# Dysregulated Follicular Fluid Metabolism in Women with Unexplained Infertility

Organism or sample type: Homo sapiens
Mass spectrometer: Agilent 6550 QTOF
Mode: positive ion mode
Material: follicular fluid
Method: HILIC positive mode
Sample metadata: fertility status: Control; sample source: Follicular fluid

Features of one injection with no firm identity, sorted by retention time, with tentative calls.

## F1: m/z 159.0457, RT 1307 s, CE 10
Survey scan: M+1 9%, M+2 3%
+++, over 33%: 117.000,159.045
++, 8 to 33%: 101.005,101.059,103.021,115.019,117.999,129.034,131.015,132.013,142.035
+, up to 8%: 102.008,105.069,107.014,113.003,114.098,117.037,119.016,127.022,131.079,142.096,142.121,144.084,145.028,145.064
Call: Precursor loses C2H4 to 131.015, CH2O to 129.034, C3H6 to 117.000, C2H6O to 113.003. Small ions: 101.059 C5H9O2+. No formula scored well. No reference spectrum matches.

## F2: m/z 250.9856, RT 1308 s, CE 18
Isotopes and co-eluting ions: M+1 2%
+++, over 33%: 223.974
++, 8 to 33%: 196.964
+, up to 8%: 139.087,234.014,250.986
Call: Likely inorganic or metal-containing ion. A better scan would help confirm this. Confidence 0.78.

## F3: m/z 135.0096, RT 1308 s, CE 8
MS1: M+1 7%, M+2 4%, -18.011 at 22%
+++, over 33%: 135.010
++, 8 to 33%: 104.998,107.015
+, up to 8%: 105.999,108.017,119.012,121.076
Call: Precursor loses CO to 107.015, CH2O to 104.998. No formula scored well. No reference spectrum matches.

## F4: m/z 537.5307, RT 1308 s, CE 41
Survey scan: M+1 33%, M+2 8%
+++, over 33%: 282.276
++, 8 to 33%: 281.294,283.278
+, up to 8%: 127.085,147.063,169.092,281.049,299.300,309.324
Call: Tentatively N-[2-(hexadecanoylamino)ethyl]hexadecanamide, CCCCCCCCCCCCCCCC(=O)NCCNC(=O)CCCCCCCCCCCCCCC or a related isomer (C34H68N2O2, [M+H]+). Confidence 0.67.
Structure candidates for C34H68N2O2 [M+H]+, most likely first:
- N-[2-(hexadecanoylamino)ethyl]hexadecanamide, CCCCCCCCCCCCCCCC(=O)NCCNC(=O)CCCCCCCCCCCCCCC 0.67
- other 0.33
Annotated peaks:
- 282.276 = C18H36NO+

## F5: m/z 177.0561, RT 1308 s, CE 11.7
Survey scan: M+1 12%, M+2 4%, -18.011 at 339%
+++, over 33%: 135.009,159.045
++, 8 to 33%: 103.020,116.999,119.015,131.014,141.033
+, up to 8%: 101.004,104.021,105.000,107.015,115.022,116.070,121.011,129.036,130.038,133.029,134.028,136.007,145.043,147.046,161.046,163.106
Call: Reads as aluminium adduct ion (AlC5H12NO4+). Confidence 0.73.

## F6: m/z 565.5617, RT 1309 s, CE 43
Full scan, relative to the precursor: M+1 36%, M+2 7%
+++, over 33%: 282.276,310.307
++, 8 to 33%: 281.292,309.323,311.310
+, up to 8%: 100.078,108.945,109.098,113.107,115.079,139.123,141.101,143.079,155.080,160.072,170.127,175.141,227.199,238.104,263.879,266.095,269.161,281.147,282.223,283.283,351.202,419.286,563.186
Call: [M+H]+ of C36H72N2O2; probably N-[2-(hexadecanoylamino)ethyl]octadecanamide, CCCCCCCCCCCCCCCCCC(=O)NCCNC(=O)CCCCCCCCCCCCCCC or a near isomer. Confidence 0.71.
Structure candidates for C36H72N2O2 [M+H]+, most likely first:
- N-[2-(hexadecanoylamino)ethyl]octadecanamide, CCCCCCCCCCCCCCCCCC(=O)NCCNC(=O)CCCCCCCCCCCCCCC 0.71
- other 0.29
Annotated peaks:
- 310.307 = C20H40NO+
- 309.323 = C20H41N2+
- 282.276 = C18H36NO+
- 281.292 = C18H37N2+

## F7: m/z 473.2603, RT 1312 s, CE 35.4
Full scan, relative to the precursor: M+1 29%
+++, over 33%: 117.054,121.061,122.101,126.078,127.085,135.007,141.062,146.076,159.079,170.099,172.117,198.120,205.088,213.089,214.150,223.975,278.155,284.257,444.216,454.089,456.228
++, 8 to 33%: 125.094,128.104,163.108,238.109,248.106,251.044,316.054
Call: Small ions: 172.117 C6H14N5O+, 117.054 C5H9O3+. No formula scored well. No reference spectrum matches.

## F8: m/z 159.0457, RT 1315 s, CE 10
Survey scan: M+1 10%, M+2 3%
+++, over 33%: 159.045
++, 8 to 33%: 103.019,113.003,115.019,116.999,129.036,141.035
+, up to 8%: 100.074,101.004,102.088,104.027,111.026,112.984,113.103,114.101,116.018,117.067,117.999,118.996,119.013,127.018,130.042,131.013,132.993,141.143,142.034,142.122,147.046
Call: Precursor loses H2O to 141.035, CH2O to 129.036, C3H6 to 116.999, C2H6O to 113.003. No formula scored well. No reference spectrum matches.

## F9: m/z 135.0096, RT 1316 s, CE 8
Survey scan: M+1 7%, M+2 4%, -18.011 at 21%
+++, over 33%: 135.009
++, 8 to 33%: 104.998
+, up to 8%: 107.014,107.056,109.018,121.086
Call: Precursor loses CO to 107.014, CH2O to 104.998. No formula scored well. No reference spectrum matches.

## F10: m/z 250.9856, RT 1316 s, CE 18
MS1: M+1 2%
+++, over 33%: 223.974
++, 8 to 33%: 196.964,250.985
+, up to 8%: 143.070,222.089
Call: Likely inorganic or metal-containing ion. A better scan would help confirm this. Confidence 0.78.

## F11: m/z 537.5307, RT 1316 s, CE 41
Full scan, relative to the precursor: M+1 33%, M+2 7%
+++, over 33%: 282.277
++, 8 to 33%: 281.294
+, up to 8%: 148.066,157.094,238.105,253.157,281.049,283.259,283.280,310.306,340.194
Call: Tentatively N-[2-(hexadecanoylamino)ethyl]hexadecanamide, CCCCCCCCCCCCCCCC(=O)NCCNC(=O)CCCCCCCCCCCCCCC or a related isomer (C34H68N2O2, [M+H]+). Confidence 0.66.
Structure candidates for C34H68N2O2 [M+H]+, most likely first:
- N-[2-(hexadecanoylamino)ethyl]hexadecanamide, CCCCCCCCCCCCCCCC(=O)NCCNC(=O)CCCCCCCCCCCCCCC 0.66
- other 0.34
Annotated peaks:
- 282.277 = C18H36NO+

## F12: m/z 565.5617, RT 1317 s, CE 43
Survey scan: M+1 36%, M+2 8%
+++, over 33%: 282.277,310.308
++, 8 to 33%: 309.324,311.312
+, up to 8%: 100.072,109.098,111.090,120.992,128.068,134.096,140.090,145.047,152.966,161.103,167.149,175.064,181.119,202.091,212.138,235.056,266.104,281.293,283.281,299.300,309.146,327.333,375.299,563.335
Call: [M+H]+ of C36H72N2O2; probably N-[2-(hexadecanoylamino)ethyl]octadecanamide, CCCCCCCCCCCCCCCCCC(=O)NCCNC(=O)CCCCCCCCCCCCCCC or a near isomer. Confidence 0.72.
Structure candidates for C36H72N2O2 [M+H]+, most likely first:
- N-[2-(hexadecanoylamino)ethyl]octadecanamide, CCCCCCCCCCCCCCCCCC(=O)NCCNC(=O)CCCCCCCCCCCCCCC 0.72
- other 0.28
Annotated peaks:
- 310.308 = C20H40NO+
- 309.324 = C20H41N2+
- 282.277 = C18H36NO+
- 281.293 = C18H37N2+

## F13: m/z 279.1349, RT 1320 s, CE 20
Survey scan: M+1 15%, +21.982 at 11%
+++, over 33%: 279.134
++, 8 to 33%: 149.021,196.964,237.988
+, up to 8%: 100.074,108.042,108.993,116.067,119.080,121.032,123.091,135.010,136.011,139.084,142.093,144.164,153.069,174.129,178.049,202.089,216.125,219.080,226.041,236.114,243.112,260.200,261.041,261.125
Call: Precursor loses H2O to 261.125. Small ions: 153.069 C12H9+, 119.080 C4H11N2O2+. No formula scored well. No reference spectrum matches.

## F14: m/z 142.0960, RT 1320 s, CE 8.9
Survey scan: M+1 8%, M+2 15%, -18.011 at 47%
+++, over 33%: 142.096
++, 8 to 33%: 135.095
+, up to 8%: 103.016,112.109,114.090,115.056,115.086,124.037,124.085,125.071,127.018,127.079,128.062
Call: The ion is C6H12N3O+. A better scan would help confirm this.

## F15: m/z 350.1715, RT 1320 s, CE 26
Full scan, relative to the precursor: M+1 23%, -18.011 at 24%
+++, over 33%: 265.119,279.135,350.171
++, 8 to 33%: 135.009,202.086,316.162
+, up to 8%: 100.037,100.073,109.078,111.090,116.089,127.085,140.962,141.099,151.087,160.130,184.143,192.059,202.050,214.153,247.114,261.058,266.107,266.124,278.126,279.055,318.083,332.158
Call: Small ions: 127.085 C6H11N2O+. Tentative formulas, best first: C14H28N3O5S+, score 0.09. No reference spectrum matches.

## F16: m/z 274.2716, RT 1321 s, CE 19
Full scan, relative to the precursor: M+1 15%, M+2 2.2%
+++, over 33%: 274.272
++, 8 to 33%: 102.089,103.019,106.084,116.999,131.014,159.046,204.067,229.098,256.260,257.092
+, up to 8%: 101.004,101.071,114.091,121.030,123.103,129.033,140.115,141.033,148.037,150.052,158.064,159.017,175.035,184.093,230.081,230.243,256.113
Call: Ion C16H36NO2+, likely [M+H]+ of C16H35NO2; structure open.

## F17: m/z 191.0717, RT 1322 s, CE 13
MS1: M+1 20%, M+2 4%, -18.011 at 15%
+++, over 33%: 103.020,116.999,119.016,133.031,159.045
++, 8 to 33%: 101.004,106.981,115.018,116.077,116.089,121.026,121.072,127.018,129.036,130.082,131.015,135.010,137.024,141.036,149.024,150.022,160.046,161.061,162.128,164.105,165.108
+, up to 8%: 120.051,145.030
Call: Precursor loses CH2O to 161.061, CH4O to 159.045, C3H6 to 149.024, C4H8 to 135.010. Tentative formulas, best first: C8H15O3S+, score 0.54. Assuming C8H15O3S+: main product ions: 161.061 C7H13O2S+, 159.045 C7H11O2S+, 145.030 C6H9O2S+, 141.036 C7H9OS+, 135.010 C4H7O3S+, 133.031 C5H9O2S+, 131.015 C5H7O2S+, 129.036 C6H9OS+, 119.016 C4H7O2S+, 116.999 C4H5O2S+, 103.020 C4H7OS+, 101.004 C4H5OS+. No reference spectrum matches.

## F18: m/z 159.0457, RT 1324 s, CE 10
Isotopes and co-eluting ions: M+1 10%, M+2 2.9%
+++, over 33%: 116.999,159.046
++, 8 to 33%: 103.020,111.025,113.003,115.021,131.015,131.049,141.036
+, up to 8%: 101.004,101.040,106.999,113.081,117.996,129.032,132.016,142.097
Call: Precursor loses H2O to 141.036, C2H4 to 131.015, C3H6 to 116.999, C2H6O to 113.003. Tentative formulas, best first: C7H11O2S+, score 0.68. Assuming C7H11O2S+: fragments: 141.036 C7H9OS+, 131.015 C5H7O2S+, 116.999 C4H5O2S+, 115.021 C5H7OS+, 113.003 C5H5OS+, 111.025 C6H7S+, 103.020 C4H7OS+, 101.004 C4H5OS+. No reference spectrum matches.

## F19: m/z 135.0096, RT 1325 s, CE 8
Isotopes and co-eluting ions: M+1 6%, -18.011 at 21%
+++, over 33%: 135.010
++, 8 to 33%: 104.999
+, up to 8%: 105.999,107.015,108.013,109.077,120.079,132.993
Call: Precursor loses CO to 107.015, CH2O to 104.999. No formula scored well. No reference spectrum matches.
